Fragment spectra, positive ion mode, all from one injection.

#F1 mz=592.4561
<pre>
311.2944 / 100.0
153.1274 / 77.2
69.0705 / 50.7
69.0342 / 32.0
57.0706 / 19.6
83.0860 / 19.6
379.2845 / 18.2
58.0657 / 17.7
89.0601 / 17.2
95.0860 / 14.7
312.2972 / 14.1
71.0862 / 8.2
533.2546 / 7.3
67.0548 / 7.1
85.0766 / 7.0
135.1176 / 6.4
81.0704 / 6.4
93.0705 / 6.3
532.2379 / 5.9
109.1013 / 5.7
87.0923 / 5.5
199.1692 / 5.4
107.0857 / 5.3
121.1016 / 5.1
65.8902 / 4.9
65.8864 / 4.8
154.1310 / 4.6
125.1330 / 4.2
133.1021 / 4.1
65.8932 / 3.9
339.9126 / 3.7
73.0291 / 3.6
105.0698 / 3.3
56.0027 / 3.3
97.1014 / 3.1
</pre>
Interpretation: By mass alone: 153.1274 C10H17O+, 109.1013 C8H13+, 107.0857 C8H11+, 95.0860 C7H11+, 93.0705 C7H9+, 89.0601 C4H9O2+, 87.0923 C4H11N2+, 85.0766 C4H9N2+, 83.0860 C6H11+, 81.0704 C6H9+, 71.0862 C5H11+, 69.0705 C5H9+, 69.0342 C4H5O+, 67.0548 C5H7+, 58.0657 C3H8N+, 57.0706 C4H9+. Formula: undetermined. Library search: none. Eluted at 544 s.

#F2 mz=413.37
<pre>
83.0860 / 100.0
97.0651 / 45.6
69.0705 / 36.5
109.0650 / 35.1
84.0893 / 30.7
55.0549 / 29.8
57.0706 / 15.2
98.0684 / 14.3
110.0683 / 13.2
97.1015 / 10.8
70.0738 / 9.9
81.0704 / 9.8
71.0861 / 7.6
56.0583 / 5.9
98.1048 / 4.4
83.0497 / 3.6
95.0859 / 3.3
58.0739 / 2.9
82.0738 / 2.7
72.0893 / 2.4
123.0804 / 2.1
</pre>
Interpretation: By mass alone: 109.0650 C7H9O+, 97.1015 C7H13+, 97.0651 C6H9O+, 83.0860 C6H11+, 81.0704 C6H9+, 71.0861 C5H11+, 69.0705 C5H9+, 57.0706 C4H9+, 55.0549 C4H7+. Formula: undetermined. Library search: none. Eluted at 583 s.

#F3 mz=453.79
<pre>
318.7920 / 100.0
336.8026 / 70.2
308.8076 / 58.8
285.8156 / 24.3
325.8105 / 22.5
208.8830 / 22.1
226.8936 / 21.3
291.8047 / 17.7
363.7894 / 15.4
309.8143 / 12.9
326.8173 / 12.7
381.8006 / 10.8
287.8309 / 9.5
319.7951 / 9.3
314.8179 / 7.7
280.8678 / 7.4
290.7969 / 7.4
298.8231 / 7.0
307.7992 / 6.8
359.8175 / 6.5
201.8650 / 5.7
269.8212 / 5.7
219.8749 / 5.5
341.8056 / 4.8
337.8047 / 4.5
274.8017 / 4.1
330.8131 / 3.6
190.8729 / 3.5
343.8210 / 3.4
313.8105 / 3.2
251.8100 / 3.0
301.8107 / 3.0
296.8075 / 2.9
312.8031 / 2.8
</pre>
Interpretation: Likely inorganic or metal-containing ion. Eluted at 572 s.

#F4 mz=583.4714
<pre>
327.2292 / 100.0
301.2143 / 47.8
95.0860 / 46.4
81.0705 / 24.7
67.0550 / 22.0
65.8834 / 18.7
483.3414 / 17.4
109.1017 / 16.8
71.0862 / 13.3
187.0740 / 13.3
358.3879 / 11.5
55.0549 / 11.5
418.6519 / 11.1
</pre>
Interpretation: By mass alone: 109.1017 C8H13+, 95.0860 C7H11+, 81.0705 C6H9+, 71.0862 C5H11+, 67.0550 C5H7+, 55.0549 C4H7+. Formula: undetermined. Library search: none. Eluted at 599 s.

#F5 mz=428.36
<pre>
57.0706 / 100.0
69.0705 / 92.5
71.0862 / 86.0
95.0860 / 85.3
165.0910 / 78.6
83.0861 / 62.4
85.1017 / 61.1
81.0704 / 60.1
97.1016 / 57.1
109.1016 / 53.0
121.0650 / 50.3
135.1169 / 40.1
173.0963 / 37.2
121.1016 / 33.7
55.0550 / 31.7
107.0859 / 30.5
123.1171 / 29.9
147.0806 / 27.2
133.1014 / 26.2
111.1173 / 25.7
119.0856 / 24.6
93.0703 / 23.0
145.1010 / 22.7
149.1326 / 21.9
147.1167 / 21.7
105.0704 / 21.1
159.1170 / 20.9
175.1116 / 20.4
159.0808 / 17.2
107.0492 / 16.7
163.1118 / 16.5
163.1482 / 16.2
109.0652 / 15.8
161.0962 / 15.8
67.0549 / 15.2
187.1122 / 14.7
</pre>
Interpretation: Ion formula probably C29H47O2+. What was isolated is the M+1 isotope of that ion. Eluted at 532 s.

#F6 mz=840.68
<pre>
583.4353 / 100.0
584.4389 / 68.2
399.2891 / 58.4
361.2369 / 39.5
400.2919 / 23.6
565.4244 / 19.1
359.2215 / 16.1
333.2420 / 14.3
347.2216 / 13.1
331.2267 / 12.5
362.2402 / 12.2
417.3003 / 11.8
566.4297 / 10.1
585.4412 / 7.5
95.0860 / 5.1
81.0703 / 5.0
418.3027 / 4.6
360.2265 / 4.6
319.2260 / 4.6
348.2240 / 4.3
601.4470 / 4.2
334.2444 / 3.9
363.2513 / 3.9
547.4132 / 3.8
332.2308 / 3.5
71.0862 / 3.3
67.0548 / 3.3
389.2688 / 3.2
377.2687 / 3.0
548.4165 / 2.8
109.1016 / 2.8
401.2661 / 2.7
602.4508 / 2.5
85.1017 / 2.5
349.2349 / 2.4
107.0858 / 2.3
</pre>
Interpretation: By mass alone: 95.0860 C7H11+, 81.0703 C6H9+. Formula: undetermined. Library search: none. Eluted at 634 s.

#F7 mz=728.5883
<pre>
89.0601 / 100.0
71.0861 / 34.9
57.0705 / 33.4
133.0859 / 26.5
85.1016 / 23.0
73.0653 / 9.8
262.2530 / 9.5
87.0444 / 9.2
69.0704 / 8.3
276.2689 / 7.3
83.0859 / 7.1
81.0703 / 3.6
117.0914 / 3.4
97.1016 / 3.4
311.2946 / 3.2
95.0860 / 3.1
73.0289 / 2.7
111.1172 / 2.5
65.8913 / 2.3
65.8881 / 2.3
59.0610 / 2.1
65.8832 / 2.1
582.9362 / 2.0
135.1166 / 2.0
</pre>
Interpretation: By mass alone: 133.0859 C6H13O3+, 89.0601 C4H9O2+, 87.0444 C4H7O2+, 85.1016 C6H13+, 83.0859 C6H11+, 73.0653 C4H9O+, 71.0861 C5H11+, 69.0704 C5H9+, 57.0705 C4H9+. Formula: undetermined. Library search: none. Eluted at 551 s.

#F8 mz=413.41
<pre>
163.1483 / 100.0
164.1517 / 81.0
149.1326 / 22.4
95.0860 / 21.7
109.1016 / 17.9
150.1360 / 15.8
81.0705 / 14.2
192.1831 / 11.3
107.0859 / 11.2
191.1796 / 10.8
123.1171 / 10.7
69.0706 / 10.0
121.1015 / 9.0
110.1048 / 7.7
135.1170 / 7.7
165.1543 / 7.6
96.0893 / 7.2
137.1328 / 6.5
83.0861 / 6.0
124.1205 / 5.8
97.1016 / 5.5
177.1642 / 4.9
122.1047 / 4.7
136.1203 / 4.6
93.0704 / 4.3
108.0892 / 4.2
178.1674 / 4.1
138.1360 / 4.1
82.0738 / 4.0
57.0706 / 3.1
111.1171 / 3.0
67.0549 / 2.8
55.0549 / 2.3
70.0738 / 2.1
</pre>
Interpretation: By mass alone: 163.1483 C12H19+, 149.1326 C11H17+, 137.1328 C10H17+, 123.1171 C9H15+, 109.1016 C8H13+, 107.0859 C8H11+, 97.1016 C7H13+, 95.0860 C7H11+, 83.0861 C6H11+, 81.0705 C6H9+, 69.0706 C5H9+. Formula: undetermined. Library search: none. Eluted at 554 s.

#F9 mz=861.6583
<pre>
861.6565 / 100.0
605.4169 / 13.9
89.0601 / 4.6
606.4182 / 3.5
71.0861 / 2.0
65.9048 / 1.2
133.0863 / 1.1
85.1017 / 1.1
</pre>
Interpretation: By mass alone: 133.0863 C6H13O3+, 89.0601 C4H9O2+, 85.1017 C6H13+, 71.0861 C5H11+. Formula: undetermined. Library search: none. Eluted at 636 s.

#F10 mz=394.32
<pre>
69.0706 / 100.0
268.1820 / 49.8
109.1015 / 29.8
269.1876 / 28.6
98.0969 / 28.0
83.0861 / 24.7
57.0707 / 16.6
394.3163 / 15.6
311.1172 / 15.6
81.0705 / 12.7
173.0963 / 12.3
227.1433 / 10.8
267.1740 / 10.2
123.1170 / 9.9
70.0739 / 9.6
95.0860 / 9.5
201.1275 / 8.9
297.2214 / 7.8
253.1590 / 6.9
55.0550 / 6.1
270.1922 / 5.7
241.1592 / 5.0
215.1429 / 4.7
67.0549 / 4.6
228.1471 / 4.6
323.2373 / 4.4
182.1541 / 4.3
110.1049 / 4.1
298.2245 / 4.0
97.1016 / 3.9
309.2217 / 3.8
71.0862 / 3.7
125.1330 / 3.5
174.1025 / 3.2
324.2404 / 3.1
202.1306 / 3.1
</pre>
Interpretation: By mass alone: 123.1170 C9H15+, 109.1015 C8H13+, 98.0969 C6H12N+, 95.0860 C7H11+, 83.0861 C6H11+, 81.0705 C6H9+, 69.0706 C5H9+, 57.0707 C4H9+. Formula: undetermined. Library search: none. Eluted at 541 s.

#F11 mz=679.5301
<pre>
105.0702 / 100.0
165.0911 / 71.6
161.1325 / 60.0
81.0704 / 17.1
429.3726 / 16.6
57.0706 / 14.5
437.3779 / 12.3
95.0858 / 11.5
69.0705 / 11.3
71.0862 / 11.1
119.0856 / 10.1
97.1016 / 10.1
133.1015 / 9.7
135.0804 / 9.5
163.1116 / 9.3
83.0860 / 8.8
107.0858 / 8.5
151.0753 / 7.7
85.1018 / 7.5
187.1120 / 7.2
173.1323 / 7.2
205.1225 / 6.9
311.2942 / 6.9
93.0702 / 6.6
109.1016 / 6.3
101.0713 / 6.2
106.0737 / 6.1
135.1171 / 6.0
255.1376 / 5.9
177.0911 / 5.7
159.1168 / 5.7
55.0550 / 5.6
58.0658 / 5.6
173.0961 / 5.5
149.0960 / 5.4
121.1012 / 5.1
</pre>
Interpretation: By mass alone: 173.1323 C13H17+, 161.1325 C12H17+, 159.1168 C12H15+, 135.0804 C9H11O+, 133.1015 C10H13+, 119.0856 C9H11+, 109.1016 C8H13+, 107.0858 C8H11+, 105.0702 C8H9+, 101.0713 C4H9N2O+, 97.1016 C7H13+, 95.0858 C7H11+, 93.0702 C7H9+, 85.1018 C6H13+, 83.0860 C6H11+, 81.0704 C6H9+, 71.0862 C5H11+, 69.0705 C5H9+, 58.0658 C3H8N+, 57.0706 C4H9+, 55.0550 C4H7+. Formula: undetermined. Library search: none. Eluted at 529 s.

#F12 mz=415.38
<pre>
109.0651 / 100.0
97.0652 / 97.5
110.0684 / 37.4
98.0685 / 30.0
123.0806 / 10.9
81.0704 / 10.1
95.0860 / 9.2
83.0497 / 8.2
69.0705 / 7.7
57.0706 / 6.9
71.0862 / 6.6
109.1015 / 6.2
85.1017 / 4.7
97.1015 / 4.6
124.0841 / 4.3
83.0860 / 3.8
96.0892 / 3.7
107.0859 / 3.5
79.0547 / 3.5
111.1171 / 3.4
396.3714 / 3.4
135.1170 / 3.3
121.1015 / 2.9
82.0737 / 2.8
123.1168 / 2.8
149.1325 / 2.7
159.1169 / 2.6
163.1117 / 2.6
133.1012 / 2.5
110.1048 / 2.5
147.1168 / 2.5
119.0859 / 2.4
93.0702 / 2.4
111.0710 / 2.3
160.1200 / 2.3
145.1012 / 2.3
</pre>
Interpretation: By mass alone: 123.0806 C8H11O+, 109.1015 C8H13+, 109.0651 C7H9O+, 97.0652 C6H9O+, 95.0860 C7H11+, 83.0497 C5H7O+, 81.0704 C6H9+, 71.0862 C5H11+, 69.0705 C5H9+, 57.0706 C4H9+. Formula: undetermined. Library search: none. Eluted at 597 s.

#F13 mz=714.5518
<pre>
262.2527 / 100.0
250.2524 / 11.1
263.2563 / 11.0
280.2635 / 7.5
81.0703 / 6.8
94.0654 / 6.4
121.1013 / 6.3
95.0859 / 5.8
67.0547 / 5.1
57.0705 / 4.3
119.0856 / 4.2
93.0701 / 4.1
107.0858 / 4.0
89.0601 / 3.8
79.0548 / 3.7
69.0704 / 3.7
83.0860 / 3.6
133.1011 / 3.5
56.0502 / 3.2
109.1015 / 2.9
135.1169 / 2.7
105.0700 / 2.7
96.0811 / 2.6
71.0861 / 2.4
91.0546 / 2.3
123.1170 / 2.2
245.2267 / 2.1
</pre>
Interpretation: By mass alone: 95.0859 C7H11+, 94.0654 C6H8N+, 81.0703 C6H9+, 67.0547 C5H7+. Formula: undetermined. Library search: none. Eluted at 549 s.

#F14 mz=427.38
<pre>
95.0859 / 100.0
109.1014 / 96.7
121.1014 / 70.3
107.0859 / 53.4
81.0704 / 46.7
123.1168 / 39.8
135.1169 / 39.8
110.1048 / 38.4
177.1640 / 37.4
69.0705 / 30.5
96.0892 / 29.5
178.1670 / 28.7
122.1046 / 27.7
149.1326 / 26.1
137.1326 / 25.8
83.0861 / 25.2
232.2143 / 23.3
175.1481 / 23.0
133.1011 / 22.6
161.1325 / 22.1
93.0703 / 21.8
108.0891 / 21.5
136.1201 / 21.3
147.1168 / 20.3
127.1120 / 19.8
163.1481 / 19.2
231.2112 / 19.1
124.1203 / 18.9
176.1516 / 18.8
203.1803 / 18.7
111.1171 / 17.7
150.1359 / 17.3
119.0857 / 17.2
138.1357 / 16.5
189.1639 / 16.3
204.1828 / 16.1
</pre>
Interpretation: By mass alone: 163.1481 C12H19+, 161.1325 C12H17+, 149.1326 C11H17+, 147.1168 C11H15+, 137.1326 C10H17+, 133.1011 C10H13+, 127.1120 C8H15O+, 123.1168 C9H15+, 119.0857 C9H11+, 111.1171 C8H15+, 109.1014 C8H13+, 107.0859 C8H11+, 95.0859 C7H11+, 93.0703 C7H9+, 83.0861 C6H11+, 81.0704 C6H9+, 69.0705 C5H9+. Formula: undetermined. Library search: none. Eluted at 599 s.

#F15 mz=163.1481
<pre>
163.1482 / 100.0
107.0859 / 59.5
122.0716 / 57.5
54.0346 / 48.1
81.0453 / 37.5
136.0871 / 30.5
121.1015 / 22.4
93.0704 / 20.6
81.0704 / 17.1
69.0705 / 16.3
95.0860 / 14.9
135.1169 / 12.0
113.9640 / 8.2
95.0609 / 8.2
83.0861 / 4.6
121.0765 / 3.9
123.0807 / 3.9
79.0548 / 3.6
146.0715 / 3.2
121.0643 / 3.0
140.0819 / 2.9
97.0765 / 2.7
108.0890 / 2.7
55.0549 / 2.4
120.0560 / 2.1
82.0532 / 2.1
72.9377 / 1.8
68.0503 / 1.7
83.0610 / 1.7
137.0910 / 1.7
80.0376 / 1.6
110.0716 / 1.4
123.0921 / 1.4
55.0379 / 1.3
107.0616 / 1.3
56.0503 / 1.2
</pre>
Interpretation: By mass alone: 107.0859 C8H11+, 95.0860 C7H11+, 93.0704 C7H9+, 83.0861 C6H11+, 81.0704 C6H9+, 79.0548 C6H7+, 69.0705 C5H9+. Formula: undetermined. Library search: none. Eluted at 553 s.

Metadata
Source: Euphorbiaceae
Acquired on: Q-Exactive Plus
Preparation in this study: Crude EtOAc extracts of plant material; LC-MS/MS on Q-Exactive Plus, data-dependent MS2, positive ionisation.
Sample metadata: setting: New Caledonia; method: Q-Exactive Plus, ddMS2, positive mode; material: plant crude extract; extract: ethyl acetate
Data set: New Caledonian Euphorbiaceae part2
